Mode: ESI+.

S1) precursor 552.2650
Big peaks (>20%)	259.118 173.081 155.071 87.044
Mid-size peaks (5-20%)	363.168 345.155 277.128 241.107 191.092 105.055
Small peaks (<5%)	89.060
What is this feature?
[M+NH4]+ of C24H38O13, probably CC(O)CC(=O)OC(C)CC(=O)OC(C)CC(=O)OC(C)CC(=O)OC(C)CC(=O)OC(C)CC(=O)O. Likely class: Carboxylic acids and derivatives. Elutes at 8.2 min.
Possible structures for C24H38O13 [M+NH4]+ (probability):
0.76 CC(O)CC(=O)OC(C)CC(=O)OC(C)CC(=O)OC(C)CC(=O)OC(C)CC(=O)OC(C)CC(=O)O
0.24 none of these
Fragment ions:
345.155 = C16H25O8+
277.128 = C12H21O7+
259.118 = C12H19O6+
241.107 = C12H17O5+
191.092 = C8H15O5+
173.081 = C8H13O4+
155.071 = C8H11O3+
105.055 = C4H9O3+
89.060 = C4H9O2+
87.044 = C4H7O2+

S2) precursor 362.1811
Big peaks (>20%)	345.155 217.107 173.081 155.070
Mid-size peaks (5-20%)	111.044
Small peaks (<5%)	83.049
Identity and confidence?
[M+NH4]+ of C16H24O8; best candidate, uncertain: 1,4,11,14-tetraoxacycloicosane-5,10,15,20-tetrone, O=C1CCCCC(=O)OCCOC(=O)CCCCC(=O)OCCO1. Likely class: Carboxylic acids and derivatives. Elutes at 7.8 min.
Possible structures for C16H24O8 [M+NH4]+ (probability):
0.54 1,4,11,14-tetraoxacycloicosane-5,10,15,20-tetrone, O=C1CCCCC(=O)OCCOC(=O)CCCCC(=O)OCCO1
0.03 1,6,11,16-tetraoxacycloicosane-2,5,12,15-tetrone, O=C1CCC(=O)OCCCCOC(=O)CCC(=O)OCCCCO1
0.43 none of these
Fragment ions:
345.155 = C16H25O8+ (NH3 lost)
217.107 = C10H17O5+
173.081 = C8H13O4+
155.070 = C8H11O3+
111.044 = C6H7O2+
83.049 = C5H7O+

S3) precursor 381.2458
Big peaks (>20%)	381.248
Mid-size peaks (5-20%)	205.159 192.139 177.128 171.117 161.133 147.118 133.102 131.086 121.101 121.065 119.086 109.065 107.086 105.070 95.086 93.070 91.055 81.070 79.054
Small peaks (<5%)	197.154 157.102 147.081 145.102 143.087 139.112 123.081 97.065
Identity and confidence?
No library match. Ranked ion formulas (unconfirmed): C22H37O3S+, score 0.29. By mass alone: 171.117 C13H15+, 145.102 C11H13+, 139.112 C9H15O+, 133.102 C10H13+, 131.086 C10H11+, 123.081 C8H11O+, 121.101 C9H13+, 121.065 C8H9O+, 119.086 C9H11+, 109.065 C7H9O+, 107.086 C8H11+, 105.070 C8H9+, 97.065 C6H9O+, 95.086 C7H11+, 93.070 C7H9+, 91.055 C7H7+, 81.070 C6H9+, 79.054 C6H7+. Commonly read as 91.055 (benzyl or tropylium), though other structures fit. Elutes at 8.0 min.

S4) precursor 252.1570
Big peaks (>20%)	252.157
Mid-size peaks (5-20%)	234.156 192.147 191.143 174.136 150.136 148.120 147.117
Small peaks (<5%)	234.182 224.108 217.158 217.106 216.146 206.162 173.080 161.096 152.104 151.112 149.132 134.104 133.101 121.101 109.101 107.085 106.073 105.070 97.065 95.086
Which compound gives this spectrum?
The ion is C12H23NNaO3+. This ion alone may not settle the call. Elutes at 8.1 min.

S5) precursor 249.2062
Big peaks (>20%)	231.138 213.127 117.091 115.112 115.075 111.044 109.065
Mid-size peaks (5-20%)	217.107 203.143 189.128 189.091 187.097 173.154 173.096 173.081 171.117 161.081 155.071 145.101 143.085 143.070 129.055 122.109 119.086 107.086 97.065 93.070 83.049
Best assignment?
C13H29O4+; most likely C13H28O4 as [M+H]+. No structure assigned. Likely class: Organooxygen compounds. Elutes at 8.1 min.
Fragment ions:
173.154 = C10H21O2+ (C3H8O2 lost)
119.086 = C9H11+
117.091 = C6H13O2+
115.112 = C7H15O+
115.075 = C6H11O2+
109.065 = C7H9O+
107.086 = C8H11+
97.065 = C6H9O+
93.070 = C7H9+
83.049 = C5H7O+

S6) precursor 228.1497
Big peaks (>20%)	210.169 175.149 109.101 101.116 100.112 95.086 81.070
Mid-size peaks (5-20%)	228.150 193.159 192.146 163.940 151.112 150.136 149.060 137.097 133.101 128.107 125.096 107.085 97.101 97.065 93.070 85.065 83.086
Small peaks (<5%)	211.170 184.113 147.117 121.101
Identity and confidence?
Tentative composition C14H18N3+. This scan alone may not settle the call. Elutes at 8.0 min.

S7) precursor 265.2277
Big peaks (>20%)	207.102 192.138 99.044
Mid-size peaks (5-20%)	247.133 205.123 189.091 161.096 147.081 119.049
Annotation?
Tentative composition C16H29N2O+. This spectrum alone may not be enough to confirm it. Some main peaks are unassigned, so the spectrum may be mixed. Elutes at 8.0 min.

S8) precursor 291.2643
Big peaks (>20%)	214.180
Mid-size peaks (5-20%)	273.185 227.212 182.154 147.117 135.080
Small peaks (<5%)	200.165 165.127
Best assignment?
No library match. Ranked ion formulas (unconfirmed): C15H35N2O3+, score 0.18. Elutes at 7.8 min.

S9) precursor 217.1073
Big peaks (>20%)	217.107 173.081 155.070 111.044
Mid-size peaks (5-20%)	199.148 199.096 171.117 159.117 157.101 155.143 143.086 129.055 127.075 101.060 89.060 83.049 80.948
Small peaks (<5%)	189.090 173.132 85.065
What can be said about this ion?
Tentatively Lactone G (AA-DEG), O=C1CCCCC(=O)OCCOCCO1 or a related isomer (C10H16O5, [M+H]+). Elutes at 7.9 min.
Possible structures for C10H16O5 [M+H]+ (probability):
0.41 Lactone G (AA-DEG), O=C1CCCCC(=O)OCCOCCO1
0.59 none of these
Fragment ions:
217.107 = C10H17O5+ (precursor)
199.096 = C10H15O4+ (H2O lost)
173.081 = C8H13O4+ (C2H4O lost)
155.070 = C8H11O3+ (C2H6O2 lost)
129.055 = C6H9O3+ (C4H8O2 lost)
127.075 = C7H11O2+ (C3H6O3 lost)
111.044 = C6H7O2+
101.060 = C5H9O2+
89.060 = C4H9O2+
85.065 = C5H9O+
83.049 = C5H7O+

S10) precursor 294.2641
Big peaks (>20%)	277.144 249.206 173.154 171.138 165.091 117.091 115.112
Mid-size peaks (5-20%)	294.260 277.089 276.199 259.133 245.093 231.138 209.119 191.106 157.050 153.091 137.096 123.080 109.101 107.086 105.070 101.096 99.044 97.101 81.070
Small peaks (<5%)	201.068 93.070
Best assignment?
C15H36NO4+; most likely C15H32O4 as [M+NH4]+. No structure assigned. Elutes at 8.2 min.

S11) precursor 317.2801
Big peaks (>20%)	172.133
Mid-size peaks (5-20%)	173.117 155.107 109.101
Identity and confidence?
Tentative composition C17H37N2O3+. This ion alone may not settle the call. Elutes at 8.1 min.
Fragment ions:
173.117 = C9H17O3+
172.133 = C9H18NO2+
155.107 = C9H15O2+
109.101 = C8H13+

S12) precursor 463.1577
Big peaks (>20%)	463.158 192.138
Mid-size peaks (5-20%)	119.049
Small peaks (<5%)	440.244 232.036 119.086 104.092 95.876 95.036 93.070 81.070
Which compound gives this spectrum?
Tentative composition C21H28NaO10+. This ion alone may not settle the call. Elutes at 8.1 min.

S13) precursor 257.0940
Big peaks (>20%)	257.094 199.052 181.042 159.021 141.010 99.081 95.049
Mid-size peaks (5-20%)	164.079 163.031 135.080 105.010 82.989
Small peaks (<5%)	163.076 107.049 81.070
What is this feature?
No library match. Ranked ion formulas (unconfirmed): C12H18O4P+, score 0.63. If right, neutral C12H17O4P, [M+H]+. If C12H18O4P+: fragments: 199.052 C9H12O3P+, 159.021 C6H8O3P+, 135.080 C9H11O+, 107.049 C7H7O+, 99.081 C6H11O+, 95.049 C6H7O+, 82.989 H4O3P+, 81.070 C6H9+. Elutes at 7.8 min.

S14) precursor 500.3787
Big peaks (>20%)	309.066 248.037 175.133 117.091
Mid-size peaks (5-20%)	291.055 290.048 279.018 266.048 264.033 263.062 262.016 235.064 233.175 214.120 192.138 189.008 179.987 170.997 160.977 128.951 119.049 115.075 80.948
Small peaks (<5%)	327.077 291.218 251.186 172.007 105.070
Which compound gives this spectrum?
The ion is C24H54NO9+. Elutes at 7.9 min.

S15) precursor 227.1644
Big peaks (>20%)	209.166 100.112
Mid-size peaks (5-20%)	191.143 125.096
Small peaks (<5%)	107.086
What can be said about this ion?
C13H23O3+; most likely C13H22O3 as [M+H]+. No structure assigned. Some main peaks are unassigned, so the spectrum may be mixed. Elutes at 7.8 min.

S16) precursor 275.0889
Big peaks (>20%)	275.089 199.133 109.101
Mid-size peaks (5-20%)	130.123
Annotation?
The ion is C13H16NaO5+. This ion alone may not settle the call. Some main peaks are unassigned, so the spectrum may be mixed. Elutes at 8.0 min.

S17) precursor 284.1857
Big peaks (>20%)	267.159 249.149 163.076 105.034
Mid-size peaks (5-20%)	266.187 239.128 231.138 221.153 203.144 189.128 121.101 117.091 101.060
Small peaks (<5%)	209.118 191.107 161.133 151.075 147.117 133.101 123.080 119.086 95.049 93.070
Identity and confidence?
C15H26NO4+; most likely C15H22O4 as [M+NH4]+. No structure assigned. Elutes at 7.8 min.
Fragment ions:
267.159 = C15H23O4+ (NH3 lost)
249.149 = C15H21O3+ (H2O + NH3 lost)
239.128 = C13H19O4+ (C2H7N lost)
231.138 = C15H19O2+ (2 H2O + NH3 lost)
221.153 = C14H21O2+ (CH5NO2 lost)
209.118 = C12H17O3+ (C3H9NO lost)
203.144 = C14H19O+ (CH7NO3 lost)
191.107 = C12H15O2+ (C3H11NO2 lost)
189.128 = C13H17O+ (C2H9NO3 lost)
161.133 = C12H17+
151.075 = C9H11O2+
147.117 = C11H15+
133.101 = C10H13+
123.080 = C8H11O+
121.101 = C9H13+
119.086 = C9H11+
117.091 = C6H13O2+
105.034 = C7H5O+
101.060 = C5H9O2+
95.049 = C6H7O+
93.070 = C7H9+

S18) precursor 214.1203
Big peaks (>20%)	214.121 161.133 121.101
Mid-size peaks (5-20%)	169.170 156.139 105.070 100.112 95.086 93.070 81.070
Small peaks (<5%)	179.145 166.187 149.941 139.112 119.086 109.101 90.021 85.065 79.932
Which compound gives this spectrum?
Tentative composition C12H17NNaO+. Elutes at 8.1 min.
Fragment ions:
214.121 = C12H17NNaO+ (precursor)
161.133 = C12H17+ (NNaO lost)
139.112 = C9H15O+ (C3H2NNa lost)
121.101 = C9H13+ (C3H4NNaO lost)
119.086 = C9H11+ (C3H6NNaO lost)
109.101 = C8H13+
105.070 = C8H9+
100.112 = C6H14N+
95.086 = C7H11+
93.070 = C7H9+
85.065 = C5H9O+
81.070 = C6H9+

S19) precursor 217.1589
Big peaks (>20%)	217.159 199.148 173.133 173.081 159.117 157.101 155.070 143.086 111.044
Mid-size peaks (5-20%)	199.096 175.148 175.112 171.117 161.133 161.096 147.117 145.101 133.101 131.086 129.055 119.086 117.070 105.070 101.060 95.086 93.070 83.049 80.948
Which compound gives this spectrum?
The ion is C15H21O+. Elutes at 7.8 min.
Fragment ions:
217.159 = C15H21O+ (precursor)
199.148 = C15H19+ (H2O lost)
175.148 = C13H19+ (C2H2O lost)
175.112 = C12H15O+ (C3H6 lost)
173.133 = C13H17+ (C2H4O lost)
171.117 = C13H15+ (C2H6O lost)
161.133 = C12H17+ (C3H4O lost)
161.096 = C11H13O+ (C4H8 lost)
159.117 = C12H15+ (C3H6O lost)
157.101 = C12H13+ (C3H8O lost)
147.117 = C11H15+ (C4H6O lost)
145.101 = C11H13+ (C4H8O lost)
143.086 = C11H11+ (C4H10O lost)
133.101 = C10H13+ (C5H8O lost)
131.086 = C10H11+ (C5H10O lost)
119.086 = C9H11+ (C6H10O lost)
117.070 = C9H9+
105.070 = C8H9+
95.086 = C7H11+
93.070 = C7H9+
83.049 = C5H7O+

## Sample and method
Source given for the study: environmental samples
Mass spectrometer: Q Exactive
Sample: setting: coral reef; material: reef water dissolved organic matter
Data set: Moorea2021 Diel PearlJam Recharge
Keywords: Coral reefs, DOM
Accession: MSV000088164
